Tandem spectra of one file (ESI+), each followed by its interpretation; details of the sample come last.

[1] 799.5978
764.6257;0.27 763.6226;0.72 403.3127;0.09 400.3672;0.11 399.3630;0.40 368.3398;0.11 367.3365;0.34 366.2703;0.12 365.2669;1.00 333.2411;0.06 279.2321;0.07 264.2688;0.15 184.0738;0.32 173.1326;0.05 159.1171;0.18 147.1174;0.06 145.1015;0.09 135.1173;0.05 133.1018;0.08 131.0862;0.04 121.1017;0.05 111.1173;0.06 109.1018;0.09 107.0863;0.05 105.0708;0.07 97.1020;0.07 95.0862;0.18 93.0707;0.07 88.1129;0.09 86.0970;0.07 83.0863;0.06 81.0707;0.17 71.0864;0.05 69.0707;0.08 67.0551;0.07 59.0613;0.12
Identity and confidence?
Best ion formula, uncertain: C44H84N2O8P+. Another ion of the same compound would help confirm this. Observed at 928 s.

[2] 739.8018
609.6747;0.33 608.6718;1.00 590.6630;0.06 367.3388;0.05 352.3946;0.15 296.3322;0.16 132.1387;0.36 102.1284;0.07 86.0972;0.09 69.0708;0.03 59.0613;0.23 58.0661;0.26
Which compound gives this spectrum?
By mass alone: 132.1387 C7H18NO+, 102.1284 C6H16N+, 86.0972 C5H12N+, 59.0613 C2H7N2+, 58.0661 C3H8N+. No formula scored well. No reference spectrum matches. Observed at 928 s.

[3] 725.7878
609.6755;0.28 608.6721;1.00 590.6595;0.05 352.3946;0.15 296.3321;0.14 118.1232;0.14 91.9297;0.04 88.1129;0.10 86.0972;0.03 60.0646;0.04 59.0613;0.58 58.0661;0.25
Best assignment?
By mass alone: 118.1232 C6H16NO+, 88.1129 C5H14N+, 59.0613 C2H7N2+, 58.0661 C3H8N+. No formula scored well. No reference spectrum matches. Observed at 930 s.

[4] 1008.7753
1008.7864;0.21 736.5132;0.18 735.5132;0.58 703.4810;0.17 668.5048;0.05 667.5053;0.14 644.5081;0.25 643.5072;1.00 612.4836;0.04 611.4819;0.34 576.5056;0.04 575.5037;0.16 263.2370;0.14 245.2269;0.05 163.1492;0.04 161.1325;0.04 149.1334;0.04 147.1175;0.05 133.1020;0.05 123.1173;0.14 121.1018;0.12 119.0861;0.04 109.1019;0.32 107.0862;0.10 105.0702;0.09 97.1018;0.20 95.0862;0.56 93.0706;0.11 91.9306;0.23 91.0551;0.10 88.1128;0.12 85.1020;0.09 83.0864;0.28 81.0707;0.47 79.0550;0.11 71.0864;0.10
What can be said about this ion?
By mass alone: 133.1020 C10H13+, 109.1019 C8H13+, 107.0862 C8H11+, 97.1018 C7H13+, 95.0862 C7H11+, 93.0706 C7H9+, 91.0551 C7H7+, 88.1128 C5H14N+, 85.1020 C6H13+, 83.0864 C6H11+, 81.0707 C6H9+, 79.0550 C6H7+, 71.0864 C5H11+. No formula scored well. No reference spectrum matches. Observed at 930 s.

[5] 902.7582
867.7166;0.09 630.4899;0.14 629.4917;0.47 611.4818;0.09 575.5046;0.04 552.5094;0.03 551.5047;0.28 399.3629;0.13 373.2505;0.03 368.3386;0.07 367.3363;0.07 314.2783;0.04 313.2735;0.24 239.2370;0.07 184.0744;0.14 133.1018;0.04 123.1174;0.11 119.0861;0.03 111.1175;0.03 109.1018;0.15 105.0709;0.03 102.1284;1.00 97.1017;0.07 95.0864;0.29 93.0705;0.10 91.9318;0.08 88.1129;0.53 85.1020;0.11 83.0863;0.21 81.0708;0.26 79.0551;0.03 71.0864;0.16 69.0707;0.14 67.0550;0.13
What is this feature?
By mass alone: 109.1018 C8H13+, 102.1284 C6H16N+, 97.1017 C7H13+, 95.0864 C7H11+, 93.0705 C7H9+, 88.1129 C5H14N+, 85.1020 C6H13+, 83.0863 C6H11+, 81.0708 C6H9+, 71.0864 C5H11+, 69.0707 C5H9+, 67.0550 C5H7+. No formula scored well. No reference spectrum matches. Observed at 930 s.

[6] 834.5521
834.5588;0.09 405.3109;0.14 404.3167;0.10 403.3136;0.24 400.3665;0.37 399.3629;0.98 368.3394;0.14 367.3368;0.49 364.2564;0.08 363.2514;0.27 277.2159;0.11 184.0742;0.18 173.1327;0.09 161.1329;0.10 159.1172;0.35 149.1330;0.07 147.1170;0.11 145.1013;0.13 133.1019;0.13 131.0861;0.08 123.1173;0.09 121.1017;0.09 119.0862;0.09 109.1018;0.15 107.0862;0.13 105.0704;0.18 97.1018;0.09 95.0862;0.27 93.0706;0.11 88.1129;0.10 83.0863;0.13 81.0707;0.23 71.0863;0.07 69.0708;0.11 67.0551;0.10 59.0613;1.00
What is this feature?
By mass alone: 133.1019 C10H13+, 119.0862 C9H11+, 109.1018 C8H13+, 107.0862 C8H11+, 97.1018 C7H13+, 95.0862 C7H11+, 93.0706 C7H9+, 88.1129 C5H14N+, 83.0863 C6H11+, 81.0707 C6H9+, 71.0863 C5H11+, 69.0708 C5H9+, 67.0551 C5H7+, 59.0613 C2H7N2+. No formula scored well. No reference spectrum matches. Observed at 931 s.

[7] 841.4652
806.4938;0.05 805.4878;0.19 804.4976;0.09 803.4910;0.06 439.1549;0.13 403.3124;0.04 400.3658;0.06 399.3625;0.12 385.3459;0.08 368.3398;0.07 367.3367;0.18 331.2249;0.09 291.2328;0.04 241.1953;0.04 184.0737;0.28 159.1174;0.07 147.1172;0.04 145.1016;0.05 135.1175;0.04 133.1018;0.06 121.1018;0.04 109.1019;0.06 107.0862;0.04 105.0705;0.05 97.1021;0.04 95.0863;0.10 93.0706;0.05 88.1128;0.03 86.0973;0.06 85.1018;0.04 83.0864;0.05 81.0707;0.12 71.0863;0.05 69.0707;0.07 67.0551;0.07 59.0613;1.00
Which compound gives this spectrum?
Losses from the precursor: HCl to 805.4878. By mass alone: 109.1019 C8H13+, 95.0863 C7H11+, 93.0706 C7H9+, 86.0973 C5H12N+, 83.0864 C6H11+, 81.0707 C6H9+, 69.0707 C5H9+, 67.0551 C5H7+, 59.0613 C2H7N2+. No formula scored well. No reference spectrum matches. Observed at 931 s.

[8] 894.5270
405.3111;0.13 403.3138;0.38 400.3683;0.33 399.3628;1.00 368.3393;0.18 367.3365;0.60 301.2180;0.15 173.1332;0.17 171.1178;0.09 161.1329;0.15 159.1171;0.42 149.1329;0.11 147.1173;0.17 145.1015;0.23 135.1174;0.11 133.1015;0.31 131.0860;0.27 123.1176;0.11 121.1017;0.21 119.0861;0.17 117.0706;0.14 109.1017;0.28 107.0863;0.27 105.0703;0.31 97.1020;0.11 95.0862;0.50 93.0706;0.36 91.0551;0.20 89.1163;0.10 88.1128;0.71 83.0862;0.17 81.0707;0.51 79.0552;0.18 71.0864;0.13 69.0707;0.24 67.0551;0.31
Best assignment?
By mass alone: 123.1176 C9H15+, 117.0706 C9H9+, 107.0863 C8H11+, 97.1020 C7H13+, 95.0862 C7H11+, 93.0706 C7H9+, 91.0551 C7H7+, 88.1128 C5H14N+, 83.0862 C6H11+, 81.0707 C6H9+, 79.0552 C6H7+, 71.0864 C5H11+, 69.0707 C5H9+, 67.0551 C5H7+. No formula scored well. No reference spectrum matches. Observed at 932 s.

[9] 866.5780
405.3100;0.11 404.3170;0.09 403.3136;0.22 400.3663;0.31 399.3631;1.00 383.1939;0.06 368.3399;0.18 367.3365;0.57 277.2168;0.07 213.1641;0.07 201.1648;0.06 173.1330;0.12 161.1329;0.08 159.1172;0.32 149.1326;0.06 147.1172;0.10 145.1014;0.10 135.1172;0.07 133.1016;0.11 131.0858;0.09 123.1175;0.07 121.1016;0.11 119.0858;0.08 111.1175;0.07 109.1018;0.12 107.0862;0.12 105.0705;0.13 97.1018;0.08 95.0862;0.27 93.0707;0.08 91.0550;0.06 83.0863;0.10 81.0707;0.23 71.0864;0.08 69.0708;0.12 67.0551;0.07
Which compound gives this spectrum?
By mass alone: 123.1175 C9H15+, 111.1175 C8H15+, 109.1018 C8H13+, 107.0862 C8H11+, 105.0705 C8H9+, 97.1018 C7H13+, 95.0862 C7H11+, 93.0707 C7H9+, 91.0550 C7H7+, 83.0863 C6H11+, 81.0707 C6H9+, 71.0864 C5H11+, 69.0708 C5H9+, 67.0551 C5H7+. No formula scored well. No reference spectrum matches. Observed at 932 s.

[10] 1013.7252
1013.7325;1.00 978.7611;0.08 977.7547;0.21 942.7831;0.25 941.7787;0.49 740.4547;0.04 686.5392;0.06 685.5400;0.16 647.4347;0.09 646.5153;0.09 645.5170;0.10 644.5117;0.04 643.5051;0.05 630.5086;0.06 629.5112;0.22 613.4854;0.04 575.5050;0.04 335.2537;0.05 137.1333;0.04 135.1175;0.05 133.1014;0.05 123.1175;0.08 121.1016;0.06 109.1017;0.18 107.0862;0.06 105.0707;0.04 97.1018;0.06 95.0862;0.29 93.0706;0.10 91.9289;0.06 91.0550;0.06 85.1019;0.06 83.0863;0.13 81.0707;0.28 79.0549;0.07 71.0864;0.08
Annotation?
Losses from the precursor: HCl to 977.7547. By mass alone: 137.1333 C10H17+, 123.1175 C9H15+, 107.0862 C8H11+, 105.0707 C8H9+, 97.1018 C7H13+, 95.0862 C7H11+, 93.0706 C7H9+, 91.0550 C7H7+, 85.1019 C6H13+, 83.0863 C6H11+, 81.0707 C6H9+, 79.0549 C6H7+, 71.0864 C5H11+. No formula scored well. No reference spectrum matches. Observed at 932 s.

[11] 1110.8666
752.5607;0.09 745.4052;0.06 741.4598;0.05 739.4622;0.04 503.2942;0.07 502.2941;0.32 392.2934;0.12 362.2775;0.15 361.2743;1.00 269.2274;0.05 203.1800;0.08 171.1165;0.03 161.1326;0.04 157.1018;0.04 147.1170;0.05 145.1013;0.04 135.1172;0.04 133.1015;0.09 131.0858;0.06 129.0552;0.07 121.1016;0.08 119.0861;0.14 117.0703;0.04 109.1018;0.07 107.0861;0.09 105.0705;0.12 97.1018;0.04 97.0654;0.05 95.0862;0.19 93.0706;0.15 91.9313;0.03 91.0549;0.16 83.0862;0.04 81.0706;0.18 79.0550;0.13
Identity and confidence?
By mass alone: 109.1018 C8H13+, 107.0861 C8H11+, 105.0705 C8H9+, 95.0862 C7H11+, 93.0706 C7H9+, 91.0549 C7H7+, 81.0706 C6H9+, 79.0550 C6H7+. No formula scored well. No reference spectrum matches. Observed at 932 s.

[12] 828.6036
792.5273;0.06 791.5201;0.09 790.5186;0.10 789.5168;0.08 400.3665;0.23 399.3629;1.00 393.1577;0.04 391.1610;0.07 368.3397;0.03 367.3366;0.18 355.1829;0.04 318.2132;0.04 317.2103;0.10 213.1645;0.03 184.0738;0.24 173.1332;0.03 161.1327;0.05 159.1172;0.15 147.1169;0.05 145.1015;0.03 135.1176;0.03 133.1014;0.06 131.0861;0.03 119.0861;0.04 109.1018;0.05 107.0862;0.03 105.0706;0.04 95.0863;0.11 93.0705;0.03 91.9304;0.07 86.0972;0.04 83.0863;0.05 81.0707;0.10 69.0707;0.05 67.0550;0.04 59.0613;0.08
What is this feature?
By mass alone: 109.1018 C8H13+, 95.0863 C7H11+, 81.0707 C6H9+, 59.0613 C2H7N2+. No formula scored well. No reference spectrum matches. Observed at 933 s.

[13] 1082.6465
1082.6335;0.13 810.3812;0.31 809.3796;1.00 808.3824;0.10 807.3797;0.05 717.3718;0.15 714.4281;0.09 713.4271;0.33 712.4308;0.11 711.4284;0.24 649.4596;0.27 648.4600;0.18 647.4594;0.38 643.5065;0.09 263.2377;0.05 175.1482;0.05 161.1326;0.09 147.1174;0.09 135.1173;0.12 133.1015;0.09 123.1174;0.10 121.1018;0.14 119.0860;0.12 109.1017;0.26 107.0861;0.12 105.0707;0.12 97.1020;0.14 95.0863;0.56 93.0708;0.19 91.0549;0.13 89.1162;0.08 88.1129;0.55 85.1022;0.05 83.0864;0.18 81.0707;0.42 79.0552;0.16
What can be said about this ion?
By mass alone: 121.1018 C9H13+, 107.0861 C8H11+, 105.0707 C8H9+, 97.1020 C7H13+, 95.0863 C7H11+, 93.0708 C7H9+, 91.0549 C7H7+, 88.1129 C5H14N+, 83.0864 C6H11+, 81.0707 C6H9+, 79.0552 C6H7+. No formula scored well. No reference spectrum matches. Observed at 933 s.

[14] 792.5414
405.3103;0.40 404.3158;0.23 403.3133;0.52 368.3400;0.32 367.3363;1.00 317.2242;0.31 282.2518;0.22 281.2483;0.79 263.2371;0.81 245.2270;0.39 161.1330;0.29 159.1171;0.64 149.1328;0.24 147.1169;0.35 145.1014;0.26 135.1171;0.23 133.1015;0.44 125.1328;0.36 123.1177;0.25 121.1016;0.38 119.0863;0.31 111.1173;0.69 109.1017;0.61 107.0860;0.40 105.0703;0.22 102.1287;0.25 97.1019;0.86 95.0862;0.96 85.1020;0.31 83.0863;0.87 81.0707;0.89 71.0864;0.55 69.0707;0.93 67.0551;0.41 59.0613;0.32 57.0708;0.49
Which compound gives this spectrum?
By mass alone: 125.1328 C9H17+, 123.1177 C9H15+, 119.0863 C9H11+, 111.1173 C8H15+, 102.1287 C6H16N+, 97.1019 C7H13+, 95.0862 C7H11+, 85.1020 C6H13+, 83.0863 C6H11+, 81.0707 C6H9+, 71.0864 C5H11+, 69.0707 C5H9+, 67.0551 C5H7+, 59.0613 C2H7N2+, 57.0708 C4H9+. No formula scored well. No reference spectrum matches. Observed at 935 s.

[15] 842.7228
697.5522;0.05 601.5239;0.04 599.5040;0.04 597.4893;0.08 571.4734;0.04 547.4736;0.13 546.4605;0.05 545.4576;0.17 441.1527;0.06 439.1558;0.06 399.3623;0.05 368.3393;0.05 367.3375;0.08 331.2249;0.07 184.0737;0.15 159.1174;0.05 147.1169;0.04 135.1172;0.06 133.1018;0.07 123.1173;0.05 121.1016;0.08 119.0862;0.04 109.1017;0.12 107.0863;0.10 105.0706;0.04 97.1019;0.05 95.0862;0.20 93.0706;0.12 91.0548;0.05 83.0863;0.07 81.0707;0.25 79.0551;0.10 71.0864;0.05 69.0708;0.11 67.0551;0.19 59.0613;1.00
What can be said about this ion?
Best ion formula, uncertain: C53H96NO6+. Observed at 935 s.
Peak assignments: 601.5239: C39H69O4+; 599.5040: C39H67O4+; 597.4893: C39H65O4+; 571.4734: C37H63O4+; 547.4736: C35H63O4+; 545.4576: C35H61O4+; 399.3623: C28H47O+; 367.3375: C27H43+; 159.1174: C12H15+; 147.1169: C11H15+; 135.1172: C10H15+; 133.1018: C10H13+; 123.1173: C9H15+; 121.1016: C9H13+; 119.0862: C9H11+; 109.1017: C8H13+; 107.0863: C8H11+; 105.0706: C8H9+; 97.1019: C7H13+; 95.0862: C7H11+; 93.0706: C7H9+; 91.0548: C7H7+; 83.0863: C6H11+; 81.0707: C6H9+; 79.0551: C6H7+; 71.0864: C5H11+; 69.0708: C5H9+; 67.0551: C5H7+

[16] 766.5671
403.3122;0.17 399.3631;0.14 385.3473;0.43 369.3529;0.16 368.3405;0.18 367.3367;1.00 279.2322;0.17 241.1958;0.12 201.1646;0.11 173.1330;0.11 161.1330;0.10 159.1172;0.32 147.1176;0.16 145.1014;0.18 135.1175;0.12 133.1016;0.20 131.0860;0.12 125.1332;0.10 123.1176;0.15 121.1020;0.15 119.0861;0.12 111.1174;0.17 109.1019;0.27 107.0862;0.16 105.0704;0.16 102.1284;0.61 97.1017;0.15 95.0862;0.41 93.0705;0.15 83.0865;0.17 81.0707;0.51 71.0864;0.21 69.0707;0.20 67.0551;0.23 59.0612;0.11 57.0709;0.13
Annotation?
By mass alone: 147.1176 C11H15+, 125.1332 C9H17+, 123.1176 C9H15+, 121.1020 C9H13+, 111.1174 C8H15+, 109.1019 C8H13+, 107.0862 C8H11+, 105.0704 C8H9+, 102.1284 C6H16N+, 97.1017 C7H13+, 95.0862 C7H11+, 93.0705 C7H9+, 83.0865 C6H11+, 81.0707 C6H9+, 71.0864 C5H11+, 69.0707 C5H9+, 67.0551 C5H7+, 59.0612 C2H7N2+, 57.0709 C4H9+. No formula scored well. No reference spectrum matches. Observed at 936 s.

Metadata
Organism: Homo sapiens
MS platform: Q-Exactive
Preparation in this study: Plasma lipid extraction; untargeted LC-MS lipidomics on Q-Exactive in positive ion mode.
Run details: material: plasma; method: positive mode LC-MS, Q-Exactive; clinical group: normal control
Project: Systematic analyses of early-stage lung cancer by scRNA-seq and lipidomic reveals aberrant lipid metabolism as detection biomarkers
